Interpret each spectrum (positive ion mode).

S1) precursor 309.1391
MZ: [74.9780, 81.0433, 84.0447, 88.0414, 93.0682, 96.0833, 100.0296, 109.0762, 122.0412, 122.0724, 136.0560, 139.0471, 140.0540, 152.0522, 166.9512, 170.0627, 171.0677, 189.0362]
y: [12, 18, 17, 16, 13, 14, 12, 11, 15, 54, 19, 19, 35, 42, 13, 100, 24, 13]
ion: [null, "C4H5N2+", "C4H6NO+", null, "C7H9+", null, null, "C6H9N2+", null, null, null, null, "C7H10NS+", "C8H10NS+", null, "C8H12NOS+", null, "C11H9OS+"]
Result: Tentatively Cc1ncc(C[n+]2c(CCO)sc(CCO)c2C)c(N)n1 (C14H21N4O2S, [M]+). Likely class: Diazines. This scan alone may not settle the call. Retention time: 0.6 min.
Chance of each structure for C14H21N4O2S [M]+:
Cc1ncc(C[n+]2c(CCO)sc(CCO)c2C)c(N)n1 (0.51)
Cc1ncc(C[n+]2c(C(C)O)sc(CCO)c2C)c(N)n1 (0.05)
other (0.44)

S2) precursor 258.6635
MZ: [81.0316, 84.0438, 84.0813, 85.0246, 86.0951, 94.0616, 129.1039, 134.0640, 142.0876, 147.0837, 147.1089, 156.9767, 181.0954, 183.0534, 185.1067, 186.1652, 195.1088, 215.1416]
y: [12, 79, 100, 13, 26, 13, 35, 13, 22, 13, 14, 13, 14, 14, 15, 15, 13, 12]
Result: Unknown. Retention time: 2.2 min.

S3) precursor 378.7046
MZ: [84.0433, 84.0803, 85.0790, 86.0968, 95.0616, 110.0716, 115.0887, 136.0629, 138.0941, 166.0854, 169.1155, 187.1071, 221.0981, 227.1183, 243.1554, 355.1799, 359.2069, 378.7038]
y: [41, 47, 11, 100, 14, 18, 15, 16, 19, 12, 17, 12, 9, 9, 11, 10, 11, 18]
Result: By mass alone: 95.0616 C5H7N2+, 86.0968 C5H12N+, 84.0803 C5H10N+. Often a marker: 86.0968 (leucine or isoleucine immonium), 84.0803 (lysine or pipecolate immonium); isomers are possible. Retention time: 2.2 min.

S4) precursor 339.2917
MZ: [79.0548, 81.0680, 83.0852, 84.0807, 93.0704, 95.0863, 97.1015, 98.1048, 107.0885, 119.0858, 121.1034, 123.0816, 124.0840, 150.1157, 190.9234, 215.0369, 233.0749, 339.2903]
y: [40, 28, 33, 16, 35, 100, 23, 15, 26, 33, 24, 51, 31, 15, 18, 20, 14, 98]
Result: By mass alone: 97.1015 C7H13+, 95.0863 C7H11+, 93.0704 C7H9+, 84.0807 C5H10N+, 83.0852 C6H11+, 79.0548 C6H7+. Often a marker: 84.0807 (lysine or pipecolate immonium); isomers are possible. Retention time: 2.9 min.

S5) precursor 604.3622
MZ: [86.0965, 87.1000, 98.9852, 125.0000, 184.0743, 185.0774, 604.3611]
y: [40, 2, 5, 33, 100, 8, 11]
ion: ["C5H12N+", null, "H4O4P+", null, null, null, "C30H55NO9P+ precursor"]
Result: Ion formula probably C30H55NO9P+. Retention time: 3.0 min.

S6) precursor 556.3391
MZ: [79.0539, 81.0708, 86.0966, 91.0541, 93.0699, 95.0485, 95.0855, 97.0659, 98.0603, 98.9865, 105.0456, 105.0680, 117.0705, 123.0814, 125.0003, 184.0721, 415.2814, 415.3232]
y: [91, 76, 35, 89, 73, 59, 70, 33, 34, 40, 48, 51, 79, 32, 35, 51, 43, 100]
ion: ["C6H7+", "C6H9+", "C5H12N+", "C7H7+", "C7H9+", null, "C7H11+", "C6H9O+", "C5H8NO+", null, null, null, "C9H9+", "C8H11O+", null, null, null, null]
Result: Ion formula probably C27H52NNaO7P+. This ion alone may not settle the call. Retention time: 3.1 min.

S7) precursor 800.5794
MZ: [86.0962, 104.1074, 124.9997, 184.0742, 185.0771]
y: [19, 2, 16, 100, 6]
ion: ["C5H12N+", null, null, null, null]
Result: Ion formula probably C44H83NO9P+. Likely class: Glycerophospholipids. Retention time: 4.6 min.

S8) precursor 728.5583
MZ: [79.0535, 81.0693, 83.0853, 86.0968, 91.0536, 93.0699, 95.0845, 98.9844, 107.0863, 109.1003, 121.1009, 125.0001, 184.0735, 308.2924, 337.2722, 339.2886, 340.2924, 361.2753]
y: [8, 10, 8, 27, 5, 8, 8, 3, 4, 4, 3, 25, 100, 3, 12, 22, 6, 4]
ion: ["C6H7+", "C6H9+", "C6H11+", "C5H12N+", "C7H7+", "C7H9+", "C7H11+", null, "C8H11+", null, null, null, null, null, "C21H37O3+", "C21H39O3+", null, null]
Result: Ion formula probably C41H79NO7P+. Likely class: Glycerophospholipids. Retention time: 6.4 min.

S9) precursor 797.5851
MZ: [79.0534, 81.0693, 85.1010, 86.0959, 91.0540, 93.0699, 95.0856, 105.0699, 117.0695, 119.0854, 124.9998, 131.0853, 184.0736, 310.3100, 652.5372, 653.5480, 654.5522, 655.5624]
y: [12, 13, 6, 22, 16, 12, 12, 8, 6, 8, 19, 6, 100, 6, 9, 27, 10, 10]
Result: By mass alone: 86.0959 C5H12N+, 85.1010 C6H13+. Retention time: 6.7 min.

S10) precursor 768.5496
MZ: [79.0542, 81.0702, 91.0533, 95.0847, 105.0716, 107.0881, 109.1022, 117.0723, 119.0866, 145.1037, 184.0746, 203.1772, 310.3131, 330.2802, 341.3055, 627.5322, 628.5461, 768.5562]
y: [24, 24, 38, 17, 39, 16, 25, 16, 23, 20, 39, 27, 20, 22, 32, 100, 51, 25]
ion: ["C6H7+", "C6H9+", "C7H7+", "C7H11+", "C8H9+", null, "C8H13+", null, "C9H11+", null, null, "C15H23+", "C20H40NO+", "C22H36NO+", "C21H41O3+", "C41H71O4+", null, "C43H79NO8P+ precursor"]
Result: Ion formula probably C43H79NO8P+. Likely class: Glycerophospholipids. Retention time: 8.3 min.

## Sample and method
Species: Mus musculus
Acquired on: maXis
Study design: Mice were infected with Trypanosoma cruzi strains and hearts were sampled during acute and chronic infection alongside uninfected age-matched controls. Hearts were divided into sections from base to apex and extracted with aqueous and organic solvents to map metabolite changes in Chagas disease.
Material: heart tissue
Health: uninfected control
Study: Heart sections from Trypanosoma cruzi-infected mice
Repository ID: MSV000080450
